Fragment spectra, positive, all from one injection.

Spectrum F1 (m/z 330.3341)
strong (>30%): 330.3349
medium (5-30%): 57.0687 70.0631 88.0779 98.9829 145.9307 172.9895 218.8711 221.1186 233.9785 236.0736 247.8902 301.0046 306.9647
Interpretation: Best ion formula, uncertain: C20H44NO2+. Retention time: 952 s.

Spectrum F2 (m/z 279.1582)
strong (>30%): 149.0234 [C8H5O3+]
medium (5-30%): 57.0698 [C4H9+] 150.0258
weak (<5%): 47.9252 55.0540 71.0838 77.0369 79.0535 86.9443 93.0686 95.0847 99.0804 111.0448 [C6H7O2+] 115.0553 121.0276 122.0320 123.1194 125.0955 133.9747 135.1163 136.1245 137.0962 151.0249 151.1473 167.0319 169.0734 210.9226 214.0658
Interpretation: Ion C16H23O4+, likely [M+H]+ of C16H22O4; structure open. Likely class: Benzene and substituted derivatives. Estimated probability 1.00. Retention time: 1221 s.
Possible structures for C16H22O4 [M+H]+ (probability): 0.29 Octyl hydrogen phthalate, CCCCCCCCOC(=O)c1ccccc1C(=O)O; 0.12 MEHP, CCCCC(CC)COC(=O)c1ccccc1C(=O)O; 0.06 Dibutyl phthalate, CCCCOC(=O)c1ccccc1C(=O)OCCCC; 0.05 Diisobutyl phthalate, CC(C)COC(=O)c1ccccc1C(=O)OCC(C)C; 0.05 Isooctyl hydrogen phthalate, CC(C)CCCCCOC(=O)c1ccccc1C(=O)O; 0.43 not listed

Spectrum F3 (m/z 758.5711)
strong (>30%): 184.0725 [C5H15NO4P+]
medium (5-30%): 86.0954 [C5H12N+] 185.0748 758.5639 [C42H81NO8P+ precursor]
weak (<5%): 90.0622 98.9829 124.9996 153.8918 155.1038 185.1324 255.0641 411.9756 448.2565 472.9914 611.3639 685.1771 718.9537
Interpretation: A weak lead: PC 34:2, C42H80NO8P, [M+H]+. Estimated probability 0.52. Retention time: 1307 s.

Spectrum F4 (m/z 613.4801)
strong (>30%): 109.1003 [C8H13+] 613.4819 [C39H65O5+ precursor]
medium (5-30%): 67.0541 [C5H7+] 69.0701 [C5H9+] 81.0694 [C6H9+] 83.0846 [C6H11+] 89.0591 91.0522 93.0705 [C7H9+] 95.0856 [C7H11+] 107.0856 [C8H11+] 108.0882 119.0845 [C9H11+] 121.1008 [C9H13+] 123.1161 [C9H15+] 131.0851 [C10H11+] 133.1005 [C10H13+] 135.1174 [C10H15+] 147.1165 [C11H15+] 149.1325 [C11H17+] 159.1152 161.1309 187.1433 189.1605 199.1481 [C15H19+] 201.1662 259.2056 [C18H27O+] 261.2238
Interpretation: Best ion formula, uncertain: C39H65O5+. Retention time: 1373 s.

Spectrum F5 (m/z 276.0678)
strong (>30%): 146.0612 186.0537 [C11H8NO2+ (loss of C3H6OS)] 219.0382 261.0456 [C13H11NO3S+•] 276.0694 [C14H14NO3S+ precursor]
medium (5-30%): 55.0541 [C4H7+] 130.0634 132.0793 147.0676 157.0476 159.0193 159.0585 160.0877 162.0755 174.0555 [C10H8NO2+] 175.0619 [C10H9NO2+•] 187.0583 191.0372 202.8798 203.0331 213.0777 214.0905 216.0644 [C12H10NO3+ (loss of C2H4S)] 232.0492 244.0394 245.0474 262.0482 263.0407
Interpretation: Ion C14H14NO3S+, likely [M+H]+ of C14H13NO3S; structure open. This scan alone may not settle the call. Estimated probability 0.75. Retention time: 888 s.

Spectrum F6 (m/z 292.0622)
strong (>30%): 174.0547 [C10H8NO2+] 218.0272 [C11H8NO2S+ (loss of C3H6O2)] 219.0354 [C11H9NO2S+•] 292.0619 [C14H14NO4S+ precursor]
medium (5-30%): 114.0449 115.0527 129.0538 [C6H9O3+] 130.0640 [C9H8N+] 132.0468 135.0803 [C9H11O+] 141.0572 145.0578 146.0604 [C9H8NO+] 147.9033 159.0666 162.0154 164.0098 168.0498 175.0601 185.0494 [C8H11NO2S+•] 186.0525 187.0588 188.0722 220.0401 232.0442 233.0475 233.0856 260.0328
Interpretation: Ion C14H14NO4S+, likely [M+H]+ of C14H13NO4S; structure open. Likely class: Quinolines and derivatives. Estimated probability 0.77. Retention time: 887 s.
Possible structures for C14H13NO4S [M+H]+ (probability): 0.48 COC(=O)CSc1nc2cc3c(cc2cc1C)OCO3; 0.52 not listed

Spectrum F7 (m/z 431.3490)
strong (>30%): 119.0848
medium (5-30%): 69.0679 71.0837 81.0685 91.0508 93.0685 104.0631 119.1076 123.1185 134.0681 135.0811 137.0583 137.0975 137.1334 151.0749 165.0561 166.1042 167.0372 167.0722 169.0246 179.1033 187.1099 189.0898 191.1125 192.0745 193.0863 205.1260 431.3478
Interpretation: The ion is C28H47O3+. This scan alone may not settle the call. Retention time: 1187 s.

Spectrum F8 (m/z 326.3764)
strong (>30%): 326.3784 [C22H48N+ precursor]
medium (5-30%): 186.2215 [C12H28N+]
weak (<5%): 46.0645 [C2H8N+] 47.0672 57.0703 [C4H9+] 58.0660 [C3H8N+] 71.0779 76.0147 93.0671 98.9857 112.0737 122.9637 133.0885 140.9463 173.1330 184.2081 184.8873 233.0466 237.8797 307.9466
Interpretation: Tentatively Didecyl-dimethylammonium, CCCCCCCCCC[N+](C)(C)CCCCCCCCCC or a related isomer (C22H48N, [M]+). Likely class: Organonitrogen compounds. Estimated probability 0.60. Retention time: 1081 s.
Possible structures for C22H48N [M]+ (probability): 0.42 Didecyl-dimethylammonium, CCCCCCCCCC[N+](C)(C)CCCCCCCCCC; 0.58 not listed

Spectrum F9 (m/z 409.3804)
strong (>30%): 81.0697 [C6H9+] 95.0863 [C7H11+] 137.1325 [C10H17+]
medium (5-30%): 57.0710 58.0749 105.0711 107.0835 109.0305 119.0594 121.0663 121.1028 122.1045 123.1173 [C9H15+] 125.1324 [C9H17+] 135.1129 151.1466 159.1160 [C12H15+] 163.1489 [C12H19+] 165.1619 177.1676 203.1768 205.1999 215.1839 250.2457 259.2397 261.2615 285.2563 [C21H33+] 409.3792 [C30H49+ precursor]
Interpretation: Best ion formula, uncertain: C30H49+. Estimated probability 0.81. Retention time: 1294 s.

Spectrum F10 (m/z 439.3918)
strong (>30%): 81.0707 [C6H9+] 95.0848 [C7H11+] 107.0858 [C8H11+] 109.1007 [C8H13+] 177.1652 189.1635 [C14H21+] 439.3931 [C31H51O+ precursor]
medium (5-30%): 57.0707 [C4H9+] 71.0859 [C5H11+] 89.0588 91.0527 93.0692 [C7H9+] 121.1000 [C9H13+] 123.1154 133.1013 [C10H13+] 135.1154 147.1176 [C11H15+] 149.1333 [C11H17+] 151.1102 163.1496 173.1311 [C13H17+] 207.2103 [C15H27+] 219.1671 219.2078 231.1774 233.2238 283.2417 [C21H31+] 355.2948
Interpretation: Best ion formula, uncertain: C31H51O+. Estimated probability 0.87. Retention time: 1364 s.

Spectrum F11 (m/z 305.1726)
strong (>30%): 69.0338 [C4H5O+] 128.0623 [C10H8+•] 143.0835 185.1318 [C14H17+] 213.1265 [C15H17O+ (loss of C3H8O3)] 241.1189
medium (5-30%): 69.0755 77.0377 [C6H5+] 78.0439 91.0569 101.0619 111.0788 123.0768 129.0699 [C10H9+] 141.0735 142.0813 157.1010 [C12H13+] 158.1012 170.1068 187.1364 193.0848 [C11H13O3+] 199.1113 [C14H15O+] 214.1315 242.1227 257.0056 263.9084 273.1466 [C17H21O3+ (loss of CH4O)]
Interpretation: The ion is C18H25O4+. This scan alone may not settle the call. Estimated probability 0.96. Retention time: 1120 s.

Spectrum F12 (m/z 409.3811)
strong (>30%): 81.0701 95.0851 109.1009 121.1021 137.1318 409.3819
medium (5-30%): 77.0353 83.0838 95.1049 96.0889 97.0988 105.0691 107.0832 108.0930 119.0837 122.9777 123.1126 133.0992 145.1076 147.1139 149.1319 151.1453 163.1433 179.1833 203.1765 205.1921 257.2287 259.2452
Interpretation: The ion is C30H49+. Retention time: 1044 s.

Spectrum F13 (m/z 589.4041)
strong (>30%): 177.0551 [C10H9O3+]
medium (5-30%): 59.0141 129.0341 [C9H5O+] 145.0271 [C9H5O2+] 158.1159 177.0826 179.0614 195.0666 274.2274 313.2707 335.2691 351.7706 546.5002
weak (<5%): 119.0838 178.0618
Interpretation: Best ion formula, uncertain: C35H57O7+. This scan alone may not settle the call. Estimated probability 0.56. Retention time: 1331 s.

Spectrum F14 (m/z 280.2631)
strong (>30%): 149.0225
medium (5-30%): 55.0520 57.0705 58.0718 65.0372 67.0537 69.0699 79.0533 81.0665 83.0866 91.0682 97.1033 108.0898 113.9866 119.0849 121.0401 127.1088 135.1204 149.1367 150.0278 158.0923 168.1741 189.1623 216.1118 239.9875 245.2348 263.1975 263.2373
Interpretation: Best ion formula, uncertain: C18H34NO+. Some main peaks are unassigned, so the spectrum may be mixed. Retention time: 1219 s.

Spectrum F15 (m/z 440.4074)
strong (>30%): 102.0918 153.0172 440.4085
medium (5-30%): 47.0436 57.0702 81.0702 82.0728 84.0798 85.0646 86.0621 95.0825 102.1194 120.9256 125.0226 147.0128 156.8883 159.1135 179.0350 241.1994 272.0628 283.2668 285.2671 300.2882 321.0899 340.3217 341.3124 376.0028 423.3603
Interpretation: Best ion formula, uncertain: C27H54NO3+. Retention time: 1072 s.

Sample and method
Organism or sample type: Nepenthes x ventrata
Instrument: Bruker Daltonics maXis series
Study design: Leaf blades and pitcher tissue of the carnivorous hybrid Nepenthes x ventrata were compared by untargeted LC-MS metabolomics. Pitchers were either fed Drosophila melanogaster for 72 h or left unfed, and polar and non-polar extracts were analysed.
Run details: treatment: untreated (no prey); method: concentrated injection, positive mode; material: pitcher tissue; time: 72 h; extract: polar (methanol buffer)
Project: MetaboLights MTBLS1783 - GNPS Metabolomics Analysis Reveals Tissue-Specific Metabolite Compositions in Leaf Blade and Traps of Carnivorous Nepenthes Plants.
Keywords: GNPS Metabolomics MetaboLights
MassIVE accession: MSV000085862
